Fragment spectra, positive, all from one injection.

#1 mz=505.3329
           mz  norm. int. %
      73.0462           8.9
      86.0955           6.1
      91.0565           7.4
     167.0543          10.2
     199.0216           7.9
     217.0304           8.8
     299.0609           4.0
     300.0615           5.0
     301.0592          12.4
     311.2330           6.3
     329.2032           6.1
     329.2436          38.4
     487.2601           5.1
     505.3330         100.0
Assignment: Small ions: 86.0955 C5H12N+. RT = 12.6 min

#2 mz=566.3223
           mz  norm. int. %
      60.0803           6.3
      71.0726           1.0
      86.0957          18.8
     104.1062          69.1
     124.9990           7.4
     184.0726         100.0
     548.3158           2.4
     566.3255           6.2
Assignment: A weak lead: PC 22:5, C30H50NO8P, [M+H-H2O]+. Confidence 0.50. RT = 12.6 min.
Assigned peaks: 60.0803 = C3H10N+; 86.0957 = C5H12N+; 104.1062 = C5H14NO+; 124.9990 = C2H6O4P+; 184.0726 = C5H15NO4P+; 566.3255 = precursor

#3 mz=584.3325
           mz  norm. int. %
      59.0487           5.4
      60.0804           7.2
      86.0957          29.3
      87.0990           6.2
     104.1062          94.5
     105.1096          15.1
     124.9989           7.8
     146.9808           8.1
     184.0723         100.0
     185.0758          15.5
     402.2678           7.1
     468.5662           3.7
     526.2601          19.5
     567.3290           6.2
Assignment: A weak lead: LPC 22:6;O, C30H50NO8P, [M+H]+. Confidence 0.57. RT = 12.7 min.
Assigned peaks: 59.0487 = C3H7O+; 60.0804 = C3H10N+; 86.0957 = C5H12N+; 104.1062 = C5H14NO+; 124.9989 = C2H6O4P+; 184.0723 = C5H15NO4P+

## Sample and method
Species: Homo sapiens
MS platform: Orbitrap Fusion Lumos
Method: C18 HSS T3, positive mode
Group: suite 3 material B
Material: plasma (NIST RM 8231 suite)
Extract: cold ethanol protein precipitation
Study: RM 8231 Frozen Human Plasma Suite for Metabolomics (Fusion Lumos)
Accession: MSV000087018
